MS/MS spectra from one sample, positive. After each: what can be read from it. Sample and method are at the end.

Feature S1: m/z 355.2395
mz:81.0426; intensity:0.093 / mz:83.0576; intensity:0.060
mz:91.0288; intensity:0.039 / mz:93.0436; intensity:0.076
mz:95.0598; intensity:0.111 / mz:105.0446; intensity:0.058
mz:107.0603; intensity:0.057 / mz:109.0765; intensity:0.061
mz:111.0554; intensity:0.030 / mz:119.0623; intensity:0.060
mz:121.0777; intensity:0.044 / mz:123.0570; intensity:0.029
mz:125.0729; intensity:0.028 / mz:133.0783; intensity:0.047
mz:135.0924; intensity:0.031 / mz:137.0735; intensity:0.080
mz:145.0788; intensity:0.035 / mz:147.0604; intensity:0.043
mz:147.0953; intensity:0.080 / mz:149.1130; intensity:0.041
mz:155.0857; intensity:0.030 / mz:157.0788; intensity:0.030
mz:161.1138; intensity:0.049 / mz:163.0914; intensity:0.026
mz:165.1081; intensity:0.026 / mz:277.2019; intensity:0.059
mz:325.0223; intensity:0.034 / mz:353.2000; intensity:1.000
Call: Best ion formula, uncertain: C22H31N2O2+. This scan alone may not settle the call. Much of the strong signal is not assigned to this ion. It comes off at 5.2 min.

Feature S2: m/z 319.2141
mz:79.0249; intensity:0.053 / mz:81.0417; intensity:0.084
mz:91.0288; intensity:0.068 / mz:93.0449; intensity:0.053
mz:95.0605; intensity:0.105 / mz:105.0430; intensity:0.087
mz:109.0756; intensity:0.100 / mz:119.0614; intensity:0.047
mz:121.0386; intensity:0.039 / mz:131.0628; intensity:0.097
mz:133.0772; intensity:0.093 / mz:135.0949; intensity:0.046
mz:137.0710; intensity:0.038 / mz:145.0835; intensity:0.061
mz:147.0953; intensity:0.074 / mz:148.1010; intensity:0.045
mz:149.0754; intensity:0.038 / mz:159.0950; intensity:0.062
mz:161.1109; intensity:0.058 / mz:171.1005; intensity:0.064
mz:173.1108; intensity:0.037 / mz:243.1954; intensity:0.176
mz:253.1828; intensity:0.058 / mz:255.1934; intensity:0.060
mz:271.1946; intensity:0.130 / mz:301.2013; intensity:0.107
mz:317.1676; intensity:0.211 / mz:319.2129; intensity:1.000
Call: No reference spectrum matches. No formula scored well. Low-mass fragments fit 137.0710 C7H9N2O+, 109.0756 C6H9N2+, 95.0605 C5H7N2+, 93.0449 C5H5N2+, 91.0288 C5H3N2+. It comes off at 5.0 min.

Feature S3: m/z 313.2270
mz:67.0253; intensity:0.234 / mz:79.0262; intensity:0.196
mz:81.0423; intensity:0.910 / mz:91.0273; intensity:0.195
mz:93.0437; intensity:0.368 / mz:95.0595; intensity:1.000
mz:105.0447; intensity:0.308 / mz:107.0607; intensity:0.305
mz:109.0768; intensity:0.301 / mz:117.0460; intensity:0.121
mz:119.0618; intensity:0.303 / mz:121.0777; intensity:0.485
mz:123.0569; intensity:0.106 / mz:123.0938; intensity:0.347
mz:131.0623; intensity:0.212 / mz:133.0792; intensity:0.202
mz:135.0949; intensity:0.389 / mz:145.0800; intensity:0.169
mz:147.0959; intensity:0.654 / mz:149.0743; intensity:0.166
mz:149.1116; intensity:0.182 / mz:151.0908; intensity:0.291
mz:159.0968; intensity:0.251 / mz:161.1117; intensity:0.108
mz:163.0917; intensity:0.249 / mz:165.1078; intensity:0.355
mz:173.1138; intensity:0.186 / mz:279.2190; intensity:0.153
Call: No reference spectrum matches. No formula scored well. Low-mass fragments fit 109.0768 C6H9N2+, 107.0607 C6H7N2+, 105.0447 C6H5N2+, 95.0595 C5H7N2+. It comes off at 4.9 min.

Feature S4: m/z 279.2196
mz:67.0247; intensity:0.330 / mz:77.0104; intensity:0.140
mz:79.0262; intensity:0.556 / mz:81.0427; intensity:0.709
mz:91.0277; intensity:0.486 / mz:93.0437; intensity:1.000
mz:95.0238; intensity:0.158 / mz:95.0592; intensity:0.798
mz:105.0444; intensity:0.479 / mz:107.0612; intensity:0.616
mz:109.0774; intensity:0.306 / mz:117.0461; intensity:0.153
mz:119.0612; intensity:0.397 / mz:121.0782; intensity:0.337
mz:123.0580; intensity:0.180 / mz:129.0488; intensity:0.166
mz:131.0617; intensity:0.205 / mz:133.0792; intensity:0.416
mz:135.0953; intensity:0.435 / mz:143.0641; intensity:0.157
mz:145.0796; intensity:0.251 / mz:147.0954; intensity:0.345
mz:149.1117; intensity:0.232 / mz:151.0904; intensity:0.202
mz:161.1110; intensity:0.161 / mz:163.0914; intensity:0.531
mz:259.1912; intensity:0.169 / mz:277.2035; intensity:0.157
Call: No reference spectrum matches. No formula scored well. Low-mass fragments fit 105.0444 C6H5N2+, 95.0238 C4H3N2O+. It comes off at 4.9 min.

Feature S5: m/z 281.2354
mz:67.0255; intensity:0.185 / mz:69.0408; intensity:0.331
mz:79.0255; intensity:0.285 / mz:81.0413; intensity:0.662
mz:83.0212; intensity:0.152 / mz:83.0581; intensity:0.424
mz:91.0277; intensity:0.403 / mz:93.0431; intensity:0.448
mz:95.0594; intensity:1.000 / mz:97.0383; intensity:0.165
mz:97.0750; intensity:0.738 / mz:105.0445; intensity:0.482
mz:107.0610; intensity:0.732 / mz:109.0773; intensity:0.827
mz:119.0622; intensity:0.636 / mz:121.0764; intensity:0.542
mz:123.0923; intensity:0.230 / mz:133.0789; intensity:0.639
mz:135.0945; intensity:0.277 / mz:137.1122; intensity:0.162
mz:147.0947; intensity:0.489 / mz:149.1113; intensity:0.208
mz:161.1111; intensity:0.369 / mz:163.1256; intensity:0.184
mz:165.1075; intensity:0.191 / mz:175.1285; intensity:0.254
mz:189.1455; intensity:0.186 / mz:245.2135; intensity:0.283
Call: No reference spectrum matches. No formula scored well. Mass differences fit 2 H2O to 245.2135. Low-mass fragments fit 123.0923 C7H11N2+, 121.0764 C7H9N2+. It comes off at 5.2 min.

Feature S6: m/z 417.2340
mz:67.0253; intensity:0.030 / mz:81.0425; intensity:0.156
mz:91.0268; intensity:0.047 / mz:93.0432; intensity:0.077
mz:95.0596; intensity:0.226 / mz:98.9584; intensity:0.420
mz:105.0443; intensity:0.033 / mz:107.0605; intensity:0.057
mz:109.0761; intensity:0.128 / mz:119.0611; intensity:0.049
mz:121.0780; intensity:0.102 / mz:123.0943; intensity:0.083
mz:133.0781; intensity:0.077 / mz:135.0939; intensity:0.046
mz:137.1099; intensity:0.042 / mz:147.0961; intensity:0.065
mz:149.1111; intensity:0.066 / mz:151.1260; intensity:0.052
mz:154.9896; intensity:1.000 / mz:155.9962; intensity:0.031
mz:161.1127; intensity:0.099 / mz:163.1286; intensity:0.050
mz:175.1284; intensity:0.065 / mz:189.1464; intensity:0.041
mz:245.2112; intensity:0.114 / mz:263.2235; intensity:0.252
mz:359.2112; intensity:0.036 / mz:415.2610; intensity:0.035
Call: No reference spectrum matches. No formula scored well. Low-mass fragments fit 109.0761 C6H9N2+, 107.0605 C6H7N2+, 95.0596 C5H7N2+. It comes off at 5.0 min.

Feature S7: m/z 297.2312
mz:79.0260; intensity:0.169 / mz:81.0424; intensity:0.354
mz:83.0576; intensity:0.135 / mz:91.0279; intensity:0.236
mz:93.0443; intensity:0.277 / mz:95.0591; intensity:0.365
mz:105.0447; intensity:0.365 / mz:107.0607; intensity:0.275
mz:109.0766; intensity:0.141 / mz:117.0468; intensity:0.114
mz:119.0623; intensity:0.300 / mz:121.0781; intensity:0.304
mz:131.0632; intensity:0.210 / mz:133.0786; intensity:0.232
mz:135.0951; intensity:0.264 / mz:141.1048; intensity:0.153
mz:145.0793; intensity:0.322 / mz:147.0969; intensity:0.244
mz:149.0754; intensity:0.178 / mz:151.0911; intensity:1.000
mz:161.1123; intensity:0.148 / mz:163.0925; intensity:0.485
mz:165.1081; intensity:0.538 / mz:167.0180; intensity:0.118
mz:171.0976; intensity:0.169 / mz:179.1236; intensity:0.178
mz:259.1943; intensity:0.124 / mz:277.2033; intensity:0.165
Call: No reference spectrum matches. No formula scored well. Low-mass fragments fit 109.0766 C6H9N2+, 107.0607 C6H7N2+, 105.0447 C6H5N2+, 93.0443 C5H5N2+. It comes off at 4.9 min.

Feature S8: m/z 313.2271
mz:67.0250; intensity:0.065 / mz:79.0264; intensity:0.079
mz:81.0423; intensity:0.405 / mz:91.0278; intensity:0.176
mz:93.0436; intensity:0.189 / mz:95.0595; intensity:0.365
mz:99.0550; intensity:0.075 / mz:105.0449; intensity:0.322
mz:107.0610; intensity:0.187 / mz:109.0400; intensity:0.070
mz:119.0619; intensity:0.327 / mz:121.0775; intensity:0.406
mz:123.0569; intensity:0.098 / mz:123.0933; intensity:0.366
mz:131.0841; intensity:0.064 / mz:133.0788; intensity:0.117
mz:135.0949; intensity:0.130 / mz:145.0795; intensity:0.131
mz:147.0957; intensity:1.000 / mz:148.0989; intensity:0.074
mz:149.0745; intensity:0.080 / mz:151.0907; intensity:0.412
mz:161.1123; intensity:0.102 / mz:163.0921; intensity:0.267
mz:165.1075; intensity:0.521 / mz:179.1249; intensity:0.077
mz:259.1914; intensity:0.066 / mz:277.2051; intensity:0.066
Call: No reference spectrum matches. No formula scored well. Low-mass fragments fit 109.0400 C5H5N2O+, 105.0449 C6H5N2+, 99.0550 C4H7N2O+, 95.0595 C5H7N2+. It comes off at 4.9 min.

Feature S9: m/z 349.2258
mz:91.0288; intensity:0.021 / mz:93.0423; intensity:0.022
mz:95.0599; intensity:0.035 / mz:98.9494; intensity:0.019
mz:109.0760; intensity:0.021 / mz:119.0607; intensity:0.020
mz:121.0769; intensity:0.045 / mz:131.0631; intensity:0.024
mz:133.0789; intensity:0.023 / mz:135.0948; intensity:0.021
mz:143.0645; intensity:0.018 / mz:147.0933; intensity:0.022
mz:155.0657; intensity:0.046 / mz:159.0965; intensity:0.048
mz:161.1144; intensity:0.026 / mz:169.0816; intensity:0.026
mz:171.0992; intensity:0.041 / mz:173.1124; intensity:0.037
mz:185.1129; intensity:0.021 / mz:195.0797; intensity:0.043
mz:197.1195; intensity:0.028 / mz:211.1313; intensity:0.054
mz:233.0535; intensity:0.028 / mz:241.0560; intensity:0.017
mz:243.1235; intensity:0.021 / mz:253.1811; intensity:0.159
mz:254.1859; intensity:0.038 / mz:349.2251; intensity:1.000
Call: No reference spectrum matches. No formula scored well. Low-mass fragments fit 119.0607 C7H7N2+, 109.0760 C6H9N2+, 95.0599 C5H7N2+, 91.0288 C5H3N2+. It comes off at 5.3 min.

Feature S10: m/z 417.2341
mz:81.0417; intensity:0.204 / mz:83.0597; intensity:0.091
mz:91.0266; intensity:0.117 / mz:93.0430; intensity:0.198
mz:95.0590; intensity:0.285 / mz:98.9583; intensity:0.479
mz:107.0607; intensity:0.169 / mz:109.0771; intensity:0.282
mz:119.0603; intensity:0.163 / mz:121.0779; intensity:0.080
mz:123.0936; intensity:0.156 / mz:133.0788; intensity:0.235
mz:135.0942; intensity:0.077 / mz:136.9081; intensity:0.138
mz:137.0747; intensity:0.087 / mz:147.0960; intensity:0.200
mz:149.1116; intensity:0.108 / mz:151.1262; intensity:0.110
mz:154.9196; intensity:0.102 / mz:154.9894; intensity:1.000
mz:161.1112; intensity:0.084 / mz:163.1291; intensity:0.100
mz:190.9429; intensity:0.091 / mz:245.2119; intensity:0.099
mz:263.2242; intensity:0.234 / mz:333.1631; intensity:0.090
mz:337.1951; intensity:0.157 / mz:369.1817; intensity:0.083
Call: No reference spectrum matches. No formula scored well. Low-mass fragments fit 119.0603 C7H7N2+, 107.0607 C6H7N2+, 83.0597 C4H7N2+. It comes off at 5.1 min.

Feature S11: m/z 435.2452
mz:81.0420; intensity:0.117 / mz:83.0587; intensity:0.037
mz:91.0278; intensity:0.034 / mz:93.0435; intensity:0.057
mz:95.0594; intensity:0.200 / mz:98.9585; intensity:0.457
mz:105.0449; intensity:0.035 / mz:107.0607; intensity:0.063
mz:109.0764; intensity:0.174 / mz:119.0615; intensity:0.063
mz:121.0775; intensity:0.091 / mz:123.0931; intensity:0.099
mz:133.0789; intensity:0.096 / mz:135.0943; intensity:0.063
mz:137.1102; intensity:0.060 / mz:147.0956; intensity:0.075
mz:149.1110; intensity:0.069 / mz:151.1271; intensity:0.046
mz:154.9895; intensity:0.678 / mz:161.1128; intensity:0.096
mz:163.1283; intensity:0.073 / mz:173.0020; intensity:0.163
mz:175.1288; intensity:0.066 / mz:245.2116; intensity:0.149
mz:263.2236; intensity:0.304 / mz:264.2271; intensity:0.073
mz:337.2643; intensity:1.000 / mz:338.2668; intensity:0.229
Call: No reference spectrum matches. No formula scored well. Low-mass fragments fit 109.0764 C6H9N2+, 107.0607 C6H7N2+. It comes off at 5.0 min.

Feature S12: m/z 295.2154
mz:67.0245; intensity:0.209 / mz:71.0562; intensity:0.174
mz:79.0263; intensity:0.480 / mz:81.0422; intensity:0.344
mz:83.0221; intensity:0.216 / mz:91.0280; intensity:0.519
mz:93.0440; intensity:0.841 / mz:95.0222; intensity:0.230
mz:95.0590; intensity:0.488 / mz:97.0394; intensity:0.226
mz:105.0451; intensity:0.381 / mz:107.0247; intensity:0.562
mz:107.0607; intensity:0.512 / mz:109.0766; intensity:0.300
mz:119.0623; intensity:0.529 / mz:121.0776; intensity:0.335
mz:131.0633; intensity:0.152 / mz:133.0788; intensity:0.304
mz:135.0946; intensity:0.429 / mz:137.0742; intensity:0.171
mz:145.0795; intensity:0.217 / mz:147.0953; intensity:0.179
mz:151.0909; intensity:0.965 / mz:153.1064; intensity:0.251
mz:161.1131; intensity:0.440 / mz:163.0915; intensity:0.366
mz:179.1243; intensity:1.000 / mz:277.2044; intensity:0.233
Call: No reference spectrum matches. No formula scored well. Mass differences fit H2O to 277.2044. Low-mass fragments fit 109.0766 C6H9N2+, 107.0607 C6H7N2+, 105.0451 C6H5N2+, 93.0440 C5H5N2+. It comes off at 5.1 min.

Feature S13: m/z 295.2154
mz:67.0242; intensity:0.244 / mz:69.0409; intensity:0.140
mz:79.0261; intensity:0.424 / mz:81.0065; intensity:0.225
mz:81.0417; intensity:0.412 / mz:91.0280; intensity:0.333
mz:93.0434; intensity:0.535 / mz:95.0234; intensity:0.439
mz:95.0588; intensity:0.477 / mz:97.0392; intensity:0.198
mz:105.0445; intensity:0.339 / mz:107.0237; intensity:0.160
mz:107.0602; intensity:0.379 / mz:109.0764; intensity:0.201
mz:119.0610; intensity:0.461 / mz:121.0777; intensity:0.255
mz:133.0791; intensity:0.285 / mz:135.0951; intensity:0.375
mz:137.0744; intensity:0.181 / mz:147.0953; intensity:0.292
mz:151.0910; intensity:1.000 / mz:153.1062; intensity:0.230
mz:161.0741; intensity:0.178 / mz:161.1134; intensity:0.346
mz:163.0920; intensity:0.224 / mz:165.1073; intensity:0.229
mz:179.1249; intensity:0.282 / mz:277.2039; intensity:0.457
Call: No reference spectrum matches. No formula scored well. Mass differences fit H2O to 277.2039. Low-mass fragments fit 109.0764 C6H9N2+, 107.0602 C6H7N2+, 105.0445 C6H5N2+, 95.0234 C4H3N2O+. It comes off at 5.2 min.

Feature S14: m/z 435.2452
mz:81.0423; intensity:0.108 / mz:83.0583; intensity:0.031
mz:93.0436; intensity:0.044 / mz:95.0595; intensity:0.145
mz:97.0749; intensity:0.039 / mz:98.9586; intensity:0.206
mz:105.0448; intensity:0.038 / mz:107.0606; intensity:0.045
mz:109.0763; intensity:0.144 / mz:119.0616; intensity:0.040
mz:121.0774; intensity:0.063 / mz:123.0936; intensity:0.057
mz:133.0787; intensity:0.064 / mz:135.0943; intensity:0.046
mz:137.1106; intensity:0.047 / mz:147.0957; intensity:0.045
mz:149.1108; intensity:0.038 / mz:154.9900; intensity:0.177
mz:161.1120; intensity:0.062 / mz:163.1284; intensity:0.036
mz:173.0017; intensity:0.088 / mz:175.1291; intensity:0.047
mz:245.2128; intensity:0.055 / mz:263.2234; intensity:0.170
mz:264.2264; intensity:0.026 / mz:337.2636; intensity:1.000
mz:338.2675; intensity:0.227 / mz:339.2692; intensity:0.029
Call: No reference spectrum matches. No formula scored well. Low-mass fragments fit 109.0763 C6H9N2+, 95.0595 C5H7N2+. It comes off at 5.0 min.

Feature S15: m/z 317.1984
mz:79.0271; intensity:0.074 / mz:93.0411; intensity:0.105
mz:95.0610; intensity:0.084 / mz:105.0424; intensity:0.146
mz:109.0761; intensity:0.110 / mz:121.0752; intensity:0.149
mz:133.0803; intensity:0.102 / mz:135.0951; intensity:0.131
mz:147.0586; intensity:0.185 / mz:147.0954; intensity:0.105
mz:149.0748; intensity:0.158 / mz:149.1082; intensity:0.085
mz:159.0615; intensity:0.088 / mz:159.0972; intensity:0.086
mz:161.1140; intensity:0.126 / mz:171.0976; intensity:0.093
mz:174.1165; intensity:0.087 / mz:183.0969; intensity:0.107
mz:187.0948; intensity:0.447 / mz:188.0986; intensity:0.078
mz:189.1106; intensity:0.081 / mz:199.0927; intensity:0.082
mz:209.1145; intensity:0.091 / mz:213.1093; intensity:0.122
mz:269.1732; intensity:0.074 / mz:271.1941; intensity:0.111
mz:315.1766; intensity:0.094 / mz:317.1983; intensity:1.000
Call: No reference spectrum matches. No formula scored well. Low-mass fragments fit 121.0752 C7H9N2+, 109.0761 C6H9N2+, 95.0610 C5H7N2+. It comes off at 5.1 min.

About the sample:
Source: Polyozellus atrolazulins
MS platform: impact HD
Material: mushroom fruiting body tissue
Extract: methanol
Setting: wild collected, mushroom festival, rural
Project: Mount Pisgah Mushrooms 2019 Samples
Accession: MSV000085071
